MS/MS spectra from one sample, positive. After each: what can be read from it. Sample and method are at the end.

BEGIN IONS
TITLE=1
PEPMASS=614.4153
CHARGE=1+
69.0703 49 C5H9+
86.0967 198 C5H12N+
104.1071 999 C5H14NO+
146.9820 183 C2H5NaO4P+
184.0741 49
383.3295 71
481.3002 62
555.3370 197
614.4192 59 C31H62NNaO7P+ precursor
END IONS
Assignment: C31H62NNaO7P+; most likely C31H62NO7P as [M+Na]+. No structure assigned. Likely class: Glycerophospholipids. Retention 493 s.

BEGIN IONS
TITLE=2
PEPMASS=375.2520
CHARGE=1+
79.0545 454 C6H7+
81.0700 697 C6H9+
93.0698 634 C7H9+
95.0857 498 C7H11+
107.0859 379 C8H11+
131.0856 396 C10H11+
145.1011 378 C11H13+
177.1287 312
343.2244 999
357.2416 476 C23H33O3+
END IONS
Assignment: Tentative composition C23H35O4+. Retention 488 s.
Ranked candidates for C23H34O4 [M+H]+: Digitoxigenin, CC12CCC(O)CC1CCC1C2CCC2(C)C(C3=CC(=O)OC3)CCC12O: 0.10; something else: 0.90

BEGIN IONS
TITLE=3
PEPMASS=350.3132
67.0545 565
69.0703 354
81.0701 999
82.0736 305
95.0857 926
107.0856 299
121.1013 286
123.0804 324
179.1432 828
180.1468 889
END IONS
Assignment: A weak lead: FA 22:3 methyl ester, C23H40O2, [M+H]+. What was isolated is the M+1 isotope of that ion. Retention 509 s.

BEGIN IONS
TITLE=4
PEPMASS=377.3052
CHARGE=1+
69.0916 57
123.0805 198 C8H11O+
179.1432 548 C12H19O+
181.9610 60
321.2408 92
331.2615 183
377.3060 999 C24H41O3+ precursor
END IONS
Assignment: C24H41O3+; most likely C24H40O3 as [M+H]+. No structure assigned. Retention 613 s.
Ranked candidates for C24H40O3 [M+H]+: CCCCCc1oc(C=CCCCCCCCCC(=O)OCC)c(C)c1C (in silico): 0.19; something else: 0.81

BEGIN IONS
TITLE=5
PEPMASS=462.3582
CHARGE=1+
148.1121 193
149.1200 39
150.1273 52 C10H16N+
162.1283 34 C11H16N+
176.1433 206 C12H18N+
304.2270 175 C19H30NO2+
333.2657 110 C21H35NO2+•
334.2738 50 C21H36NO2+
402.3378 60 C26H44NO2+
462.3576 999 C28H48NO4+ precursor
END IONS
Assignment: Tentative composition C28H48NO4+. This ion alone may not settle the call. Retention 541 s.

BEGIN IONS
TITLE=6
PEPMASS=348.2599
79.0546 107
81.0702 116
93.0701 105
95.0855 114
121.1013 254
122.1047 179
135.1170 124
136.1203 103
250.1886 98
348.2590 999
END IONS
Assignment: Tentative composition C22H35O3+. What was isolated is the M+1 isotope of that ion. Retention 491 s.

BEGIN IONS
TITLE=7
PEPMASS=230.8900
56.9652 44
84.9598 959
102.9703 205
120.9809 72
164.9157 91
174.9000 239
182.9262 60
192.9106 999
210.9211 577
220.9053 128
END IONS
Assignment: Reads as inorganic or metal-containing ion. Retention 720 s.

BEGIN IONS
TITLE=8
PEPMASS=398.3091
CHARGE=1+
67.0546 193 C5H7+
76.0218 154 C2H6NS+
81.0700 321 C6H9+
83.0857 130 C6H11+
87.0263 190 C4H7S+
95.0856 297 C7H11+
109.1010 171 C8H13+
294.3162 246 C20H40N+
352.3036 172 C22H42NS+
398.3107 999 C23H44NO2S+ precursor
END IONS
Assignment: C23H44NO2S+; most likely C23H43NO2S as [M+H]+. No structure assigned. Retention 500 s.
Ranked candidates for C23H43NO2S [M+H]+: CCCCCCCCC=CCCCCCCCCCC1NC(C(=O)O)CS1 (in silico): 0.15; something else: 0.85

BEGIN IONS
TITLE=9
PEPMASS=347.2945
67.0546 346 C5H7+
81.0701 510 C6H9+
93.0699 484 C7H9+
95.0856 532 C7H11+
101.0596 321 C5H9O2+
107.0856 342 C8H11+
119.0856 347 C9H11+
121.1012 999 C9H13+
135.1168 417 C10H15+
347.2955 976 C23H39O2+ precursor
END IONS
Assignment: A weak lead: FA 23:4, C23H38O2, [M+H]+. Retention 486 s.

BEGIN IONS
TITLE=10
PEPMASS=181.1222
107.0855 112 C8H11+
116.9719 499
121.1011 138 C9H13+
135.1163 228 C10H15+
139.0754 91 C8H11O2+
139.9881 200
145.1012 99 C11H13+
163.1117 159 C11H15O+
176.9802 185
181.1223 999 C11H17O2+ precursor
END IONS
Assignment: Likely Dihydroactinidiolide, CC1(C)CCCC2(C)OC(=O)C=C12 (C11H16O2, [M+H]+). Retention 731 s.
Ranked candidates for C11H16O2 [M+H]+: Dihydroactinidiolide, CC1(C)CCCC2(C)OC(=O)C=C12: 0.81; something else: 0.19

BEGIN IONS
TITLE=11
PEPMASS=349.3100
67.0546 463 C5H7+
69.0702 351 C5H9+
81.0701 999 C6H9+
95.0856 992 C7H11+
109.1012 556 C8H13+
121.1012 383 C9H13+
123.0804 460 C8H11O+
179.1432 756 C12H19O+
293.2113 284
299.2738 422 C22H35+
END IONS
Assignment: The ion is C23H41O2+. Likely class: Fatty Acyls. Retention 503 s.

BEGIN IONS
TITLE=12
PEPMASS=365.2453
57.0704 566 C4H9+
67.0546 525 C5H7+
69.0703 605 C5H9+
71.0858 506 C5H11+
81.0701 991 C6H9+
83.0857 533 C6H11+
95.0856 574 C7H11+
147.1169 770 C11H15+
153.1275 581 C10H17O+
333.2791 999
END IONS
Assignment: The ion is C23H34NaO2+. This ion alone may not settle the call. Retention 520 s.

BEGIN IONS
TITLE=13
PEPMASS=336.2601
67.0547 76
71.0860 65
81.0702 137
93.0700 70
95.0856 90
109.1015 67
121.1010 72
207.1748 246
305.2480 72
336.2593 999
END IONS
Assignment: Fragments with one fitting formula: 121.1010 C9H13+, 109.1015 C8H13+, 95.0856 C7H11+, 93.0700 C7H9+, 81.0702 C6H9+, 71.0860 C5H11+, 67.0547 C5H7+. Retention 489 s.

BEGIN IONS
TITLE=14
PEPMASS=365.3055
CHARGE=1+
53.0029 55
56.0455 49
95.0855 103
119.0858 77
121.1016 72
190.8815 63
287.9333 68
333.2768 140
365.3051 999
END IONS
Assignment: C23H41O3+; most likely C23H40O3 as [M+H]+. No structure assigned. Retention 562 s.

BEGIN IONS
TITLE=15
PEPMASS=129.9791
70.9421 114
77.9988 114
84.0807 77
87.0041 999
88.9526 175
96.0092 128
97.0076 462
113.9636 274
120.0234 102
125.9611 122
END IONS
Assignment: No annotation. Retention 733 s.

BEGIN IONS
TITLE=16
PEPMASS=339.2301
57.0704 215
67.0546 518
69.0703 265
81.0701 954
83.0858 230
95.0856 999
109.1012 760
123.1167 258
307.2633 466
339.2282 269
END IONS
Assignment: Fragments with one fitting formula: 123.1167 C9H15+, 109.1012 C8H13+, 95.0856 C7H11+, 83.0858 C6H11+, 81.0701 C6H9+, 69.0703 C5H9+, 67.0546 C5H7+, 57.0704 C4H9+. Retention 505 s.

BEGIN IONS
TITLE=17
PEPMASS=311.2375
57.0704 528 C4H9+
67.0546 622 C5H7+
81.0701 939 C6H9+
95.0855 999 C7H11+
109.1012 654 C8H13+
123.1169 313 C9H15+
127.1118 330 C8H15O+
135.1168 305 C10H15+
169.1223 720
279.2318 657
END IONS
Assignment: The ion is C22H31O+. This scan alone may not settle the call. Retention 484 s.

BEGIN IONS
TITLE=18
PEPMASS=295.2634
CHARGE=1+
69.0703 652 C5H9+
81.0700 716 C6H9+
83.0856 490 C6H11+
93.0699 432 C7H9+
95.0855 976 C7H11+
97.1013 579 C7H13+
109.1010 487 C8H13+
133.1011 471 C10H13+
245.2262 999 C18H29+
263.2370 685 C18H31O+
END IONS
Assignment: A weak lead: FA 18:1;O methyl ester, C19H36O3, [M+H-H2O]+. Retention 498 s.

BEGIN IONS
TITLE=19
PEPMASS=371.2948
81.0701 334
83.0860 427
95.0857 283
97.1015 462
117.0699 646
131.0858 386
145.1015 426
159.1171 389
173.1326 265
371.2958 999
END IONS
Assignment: Fragments with one fitting formula: 173.1326 C13H17+, 159.1171 C12H15+, 145.1015 C11H13+, 131.0858 C10H11+, 117.0699 C9H9+, 97.1015 C7H13+, 95.0857 C7H11+, 83.0860 C6H11+, 81.0701 C6H9+. Retention 485 s.

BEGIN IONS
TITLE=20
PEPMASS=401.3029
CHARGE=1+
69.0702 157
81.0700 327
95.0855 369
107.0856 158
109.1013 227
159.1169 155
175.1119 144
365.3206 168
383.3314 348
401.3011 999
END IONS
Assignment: Fragments with one fitting formula: 159.1169 C12H15+, 109.1013 C8H13+, 107.0856 C8H11+, 95.0855 C7H11+, 81.0700 C6H9+, 69.0702 C5H9+. Retention 530 s.

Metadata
Source given for the study: environmental samples
Acquired on: Q Exactive
Sample: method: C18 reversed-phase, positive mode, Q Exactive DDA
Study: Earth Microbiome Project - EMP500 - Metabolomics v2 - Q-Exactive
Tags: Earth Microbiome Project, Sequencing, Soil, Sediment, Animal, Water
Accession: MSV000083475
